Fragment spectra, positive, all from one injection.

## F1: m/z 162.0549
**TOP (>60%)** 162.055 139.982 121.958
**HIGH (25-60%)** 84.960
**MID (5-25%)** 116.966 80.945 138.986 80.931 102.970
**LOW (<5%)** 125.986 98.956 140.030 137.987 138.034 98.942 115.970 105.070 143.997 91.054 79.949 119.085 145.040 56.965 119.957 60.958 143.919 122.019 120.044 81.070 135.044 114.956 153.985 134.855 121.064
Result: Reads as magnesium adduct ion (MgC3H12N3OS+). (p = 0.56). RT 2.8 min.

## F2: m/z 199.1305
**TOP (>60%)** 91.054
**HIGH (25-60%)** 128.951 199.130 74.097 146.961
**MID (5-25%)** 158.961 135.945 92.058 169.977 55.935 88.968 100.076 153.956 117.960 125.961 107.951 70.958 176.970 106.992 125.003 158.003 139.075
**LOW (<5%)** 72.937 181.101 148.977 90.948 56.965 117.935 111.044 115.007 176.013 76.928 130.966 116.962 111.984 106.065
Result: Ion formula probably C14H16N+. What was isolated is the M+1 isotope of that ion. RT 2.8 min.

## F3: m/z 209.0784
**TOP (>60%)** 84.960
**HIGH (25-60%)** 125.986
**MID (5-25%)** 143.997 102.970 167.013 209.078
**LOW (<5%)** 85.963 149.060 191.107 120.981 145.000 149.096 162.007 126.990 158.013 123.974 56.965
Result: Ion formula probably C9H14NaO4+. Another ion of the same compound would help confirm this. Much of the strong signal is not assigned to this ion. RT 2.8 min.

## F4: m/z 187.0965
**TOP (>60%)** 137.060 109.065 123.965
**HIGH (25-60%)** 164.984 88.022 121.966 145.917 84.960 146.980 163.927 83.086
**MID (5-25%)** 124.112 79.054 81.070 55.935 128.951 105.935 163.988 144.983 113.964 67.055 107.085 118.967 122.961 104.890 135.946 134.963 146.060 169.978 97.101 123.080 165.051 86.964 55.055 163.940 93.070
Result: C9H15O4+; most likely C9H14O4 as [M+H]+. No structure assigned. Much of the strong signal is not assigned to this ion. RT 2.8 min.

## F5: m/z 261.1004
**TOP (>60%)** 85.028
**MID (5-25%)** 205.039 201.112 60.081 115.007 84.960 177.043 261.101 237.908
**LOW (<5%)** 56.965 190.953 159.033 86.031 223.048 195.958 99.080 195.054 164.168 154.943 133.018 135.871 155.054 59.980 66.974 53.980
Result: Losses from the precursor: C4H8 to 205.039. Small ions: 85.028 C4H5O2+, 60.081 C3H10N+. Commonly read as 85.028 (the acylcarnitine marker), though other structures fit. Formula: undetermined. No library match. RT 2.8 min.

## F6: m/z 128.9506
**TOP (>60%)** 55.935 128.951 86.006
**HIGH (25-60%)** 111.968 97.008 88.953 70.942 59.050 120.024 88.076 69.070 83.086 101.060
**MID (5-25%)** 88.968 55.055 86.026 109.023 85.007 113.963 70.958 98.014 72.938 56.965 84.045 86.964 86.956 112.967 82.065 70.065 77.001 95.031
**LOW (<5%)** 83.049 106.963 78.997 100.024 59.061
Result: Ion formula probably C2H3Cl2O2+. This spectrum alone may not be enough to confirm it. Much of the strong signal is not assigned to this ion. RT 2.8 min.

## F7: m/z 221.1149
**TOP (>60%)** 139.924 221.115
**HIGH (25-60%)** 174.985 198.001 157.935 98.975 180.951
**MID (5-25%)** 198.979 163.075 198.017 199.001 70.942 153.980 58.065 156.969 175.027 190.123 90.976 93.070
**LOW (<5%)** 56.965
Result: Small ions: 93.070 C7H9+, 58.065 C3H8N+. Formula: undetermined. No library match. RT 2.8 min.

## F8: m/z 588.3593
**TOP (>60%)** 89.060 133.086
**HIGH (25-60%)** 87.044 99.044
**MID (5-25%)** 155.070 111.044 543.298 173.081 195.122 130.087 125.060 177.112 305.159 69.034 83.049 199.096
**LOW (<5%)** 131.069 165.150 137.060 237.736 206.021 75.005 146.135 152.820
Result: C26H54NO13+; most likely C26H50O13 as [M+NH4]+. No structure assigned. (p = 0.85). RT 2.8 min.
Peak assignments: m/z 69.034 C4H5O+; m/z 83.049 C5H7O+; m/z 87.044 C4H7O2+; m/z 89.060 C4H9O2+; m/z 99.044 C5H7O2+; m/z 111.044 C6H7O2+; m/z 125.060 C7H9O2+; m/z 131.069 C6H11O3+; m/z 133.086 C6H13O3+; m/z 137.060 C8H9O2+; m/z 155.070 C8H11O3+; m/z 173.081 C8H13O4+; m/z 177.112 C8H17O4+; m/z 195.122 C8H19O5+; m/z 199.096 C10H15O4+; m/z 305.159 C14H25O7+

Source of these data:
Sample origin: Mus musculus
MS platform: Q Exactive
Material: serum
Treatment: control (no sleep deprivation)
Method: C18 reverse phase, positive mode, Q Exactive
Strain: C57BL/6N
Health: healthy
Extract: methanol-water (4:1)
Title: ONR Primary - plasma
MassIVE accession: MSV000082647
